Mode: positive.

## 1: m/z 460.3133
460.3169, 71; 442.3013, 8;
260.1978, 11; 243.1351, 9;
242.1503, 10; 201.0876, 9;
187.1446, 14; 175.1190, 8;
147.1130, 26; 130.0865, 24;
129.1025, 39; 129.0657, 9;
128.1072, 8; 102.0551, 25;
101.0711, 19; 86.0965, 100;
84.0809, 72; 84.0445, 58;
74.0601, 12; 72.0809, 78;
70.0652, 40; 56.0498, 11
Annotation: Low-mass fragments fit 147.1130 C6H15N2O2+, 130.0865 C6H12NO2+, 129.1025 C6H13N2O+, 129.0657 C5H9N2O2+, 128.1072 C7H14NO+, 102.0551 C4H8NO2+, 101.0711 C4H9N2O+, 86.0965 C5H12N+, 84.0809 C5H10N+, 84.0445 C4H6NO+, 74.0601 C3H8NO+, 72.0809 C4H10N+, 70.0652 C4H8N+, 56.0498 C3H6N+. Commonly read as 86.0965 (leucine or isoleucine immonium), 84.0809 (lysine or pipecolate immonium), 84.0445 (glutamate or glutamine fragment), though other structures fit. Candidate ion formulas, none certain: C21H42N5O6+ (100% of fragment height). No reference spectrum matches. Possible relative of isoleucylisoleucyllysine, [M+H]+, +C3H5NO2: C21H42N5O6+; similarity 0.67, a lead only. Retention time: 116 s.

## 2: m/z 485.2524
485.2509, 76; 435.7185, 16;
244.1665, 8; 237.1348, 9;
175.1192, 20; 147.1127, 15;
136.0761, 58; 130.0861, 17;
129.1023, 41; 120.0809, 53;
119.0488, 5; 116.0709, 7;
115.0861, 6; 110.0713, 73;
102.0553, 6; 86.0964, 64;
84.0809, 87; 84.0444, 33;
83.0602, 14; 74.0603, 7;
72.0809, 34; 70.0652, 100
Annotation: Low-mass fragments fit 147.1127 C6H15N2O2+, 136.0761 C8H10NO+, 129.1023 C6H13N2O+, 120.0809 C8H10N+, 116.0709 C5H10NO2+, 115.0861 C5H11N2O+, 110.0713 C5H8N3+, 102.0553 C4H8NO2+, 86.0964 C5H12N+, 84.0809 C5H10N+, 84.0444 C4H6NO+, 83.0602 C4H7N2+, 74.0603 C3H8NO+, 72.0809 C4H10N+, 70.0652 C4H8N+. Commonly read as 136.0761 (tyrosine immonium), 120.0809 (phenylalanine immonium), 110.0713 (histidine immonium), though other structures fit. No confident formula. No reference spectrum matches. Retention time: 121 s.

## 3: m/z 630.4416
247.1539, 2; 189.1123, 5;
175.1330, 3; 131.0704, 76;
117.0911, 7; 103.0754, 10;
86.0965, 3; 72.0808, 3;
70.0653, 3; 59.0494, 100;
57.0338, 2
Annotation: Best ion formula, uncertain: C30H64NO12+. Retention time: 169 s.
Peaks: 59.0494: C3H7O+; 103.0754: C5H11O2+; 117.0911: C6H13O2+; 131.0704: C6H11O3+; 189.1123: C9H17O4+
Chance of each structure for C30H60O12 [M+NH4]+: CC(O)COC(C)COC(C)COC(C)COC(C)COC(C)COC(C)COC(C)COC(C)COC(C)C(=O)O (in silico) (0.07); CC(O)COC(C)COC(C)COC(C)COC(C)COC(C)COC(C)COC(C)COC(C)COCCC(=O)O (0.04); not listed (0.89)

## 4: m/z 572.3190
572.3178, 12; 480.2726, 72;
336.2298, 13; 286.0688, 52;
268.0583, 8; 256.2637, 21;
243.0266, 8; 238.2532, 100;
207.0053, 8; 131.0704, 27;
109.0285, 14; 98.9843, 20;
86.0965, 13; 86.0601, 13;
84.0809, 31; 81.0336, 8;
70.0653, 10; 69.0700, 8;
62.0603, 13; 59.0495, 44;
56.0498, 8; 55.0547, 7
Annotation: Low-mass fragments fit 131.0704 C6H11O3+, 109.0285 C6H5O2+, 86.0965 C5H12N+, 86.0601 C4H8NO+, 84.0809 C5H10N+, 81.0336 C5H5O+, 70.0653 C4H8N+, 69.0700 C5H9+, 62.0603 C2H8NO+, 59.0495 C3H7O+, 56.0498 C3H6N+, 55.0547 C4H7+. Commonly read as 84.0809 (lysine or pipecolate immonium), though other structures fit. Candidate ion formulas, none certain: C25H51NO11P+ (100% of fragment height). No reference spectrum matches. Retention time: 170 s.

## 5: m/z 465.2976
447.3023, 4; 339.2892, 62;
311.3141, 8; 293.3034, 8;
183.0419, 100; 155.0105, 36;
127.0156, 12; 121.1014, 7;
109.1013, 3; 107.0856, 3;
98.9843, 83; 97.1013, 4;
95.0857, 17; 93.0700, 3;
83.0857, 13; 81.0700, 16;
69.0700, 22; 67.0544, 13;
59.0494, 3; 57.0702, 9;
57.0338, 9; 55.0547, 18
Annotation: Ion C23H46O7P+, likely [M+H]+ of C23H45O7P; structure open. Class: Glycerophospholipids. Retention time: 231 s.
Peaks: 55.0547: C4H7+; 57.0338: C3H5O+; 57.0702: C4H9+; 67.0544: C5H7+; 69.0700: C5H9+; 81.0700: C6H9+; 83.0857: C6H11+; 95.0857: C7H11+; 97.1013: C7H13+; 98.9843: H4O4P+; 121.1014: C9H13+; 127.0156: C2H8O4P+; 155.0105: C3H8O5P+; 183.0419: C5H12O5P+; 339.2892: C21H39O3+
Chance of each structure for C23H45O7P [M+H]+: CCCCCCCCC=CCCCCCCCC(=O)OCC(O)COP(=O)(O)OCC (0.47); CCCCCCCCC=CCCCCCCCC(=O)OCC(O)COP(=O)(OC)OC (0.04); not listed (0.49)

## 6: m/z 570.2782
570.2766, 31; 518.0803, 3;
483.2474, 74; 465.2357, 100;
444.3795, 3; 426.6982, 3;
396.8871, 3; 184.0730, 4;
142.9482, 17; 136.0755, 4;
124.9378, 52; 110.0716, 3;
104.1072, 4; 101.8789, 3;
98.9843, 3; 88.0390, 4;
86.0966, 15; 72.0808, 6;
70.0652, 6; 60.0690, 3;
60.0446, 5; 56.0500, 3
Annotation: Low-mass fragments fit 86.0966 C5H12N+, 72.0808 C4H10N+, 70.0652 C4H8N+, 60.0446 C2H6NO+. No confident formula. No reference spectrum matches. Retention time: 338 s.

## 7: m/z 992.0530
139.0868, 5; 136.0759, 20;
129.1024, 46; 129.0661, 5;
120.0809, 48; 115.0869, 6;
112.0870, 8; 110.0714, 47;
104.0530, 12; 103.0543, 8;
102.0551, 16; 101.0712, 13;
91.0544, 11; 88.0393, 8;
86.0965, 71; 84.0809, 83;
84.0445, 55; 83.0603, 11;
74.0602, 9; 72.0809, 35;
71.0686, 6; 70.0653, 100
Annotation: Low-mass fragments fit 139.0868 C7H11N2O+, 136.0759 C8H10NO+, 129.1024 C6H13N2O+, 129.0661 C5H9N2O2+, 120.0809 C8H10N+, 115.0869 C5H11N2O+, 112.0870 C5H10N3+, 110.0714 C5H8N3+, 103.0543 C8H7+, 102.0551 C4H8NO2+, 101.0712 C4H9N2O+, 91.0544 C7H7+, 88.0393 C3H6NO2+, 86.0965 C5H12N+, 84.0809 C5H10N+, 84.0445 C4H6NO+, 83.0603 C4H7N2+, 74.0602 C3H8NO+, 72.0809 C4H10N+, 70.0653 C4H8N+. Commonly read as 136.0759 (tyrosine immonium), 120.0809 (phenylalanine immonium), 110.0714 (histidine immonium), though other structures fit. No confident formula. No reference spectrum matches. Retention time: 361 s.

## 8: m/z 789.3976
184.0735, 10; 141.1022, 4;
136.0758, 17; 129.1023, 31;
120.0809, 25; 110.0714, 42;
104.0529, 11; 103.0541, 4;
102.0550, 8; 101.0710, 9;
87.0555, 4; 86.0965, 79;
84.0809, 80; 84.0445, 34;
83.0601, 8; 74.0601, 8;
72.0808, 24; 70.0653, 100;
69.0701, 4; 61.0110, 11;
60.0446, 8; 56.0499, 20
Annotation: Low-mass fragments fit 136.0758 C8H10NO+, 129.1023 C6H13N2O+, 120.0809 C8H10N+, 110.0714 C5H8N3+, 102.0550 C4H8NO2+, 101.0710 C4H9N2O+, 86.0965 C5H12N+, 84.0809 C5H10N+, 84.0445 C4H6NO+, 83.0601 C4H7N2+, 74.0601 C3H8NO+, 72.0808 C4H10N+, 70.0653 C4H8N+, 60.0446 C2H6NO+, 56.0499 C3H6N+. Commonly read as 136.0758 (tyrosine immonium), 120.0809 (phenylalanine immonium), 110.0714 (histidine immonium), though other structures fit. No confident formula. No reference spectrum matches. Retention time: 364 s.

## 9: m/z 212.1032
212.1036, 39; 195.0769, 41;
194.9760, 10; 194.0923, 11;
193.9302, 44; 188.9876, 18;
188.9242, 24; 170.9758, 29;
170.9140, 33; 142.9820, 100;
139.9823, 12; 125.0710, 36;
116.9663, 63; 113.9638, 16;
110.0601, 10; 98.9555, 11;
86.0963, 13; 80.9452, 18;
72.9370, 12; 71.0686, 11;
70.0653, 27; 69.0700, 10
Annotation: Best ion formula, uncertain: C9H14N3O3+. The call may need more than this one scan. Much of the strong signal is not assigned to this ion. Retention time: 426 s.

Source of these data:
Sample origin: Mus musculus
Instrument: Q Exactive
Material: cecum tissue
Time: 12 days post infection
Health: healthy
Treatment: uninfected control
Method: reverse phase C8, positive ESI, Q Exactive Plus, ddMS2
Dataset: Mice GIMap Large-Intestine Positive
Accession: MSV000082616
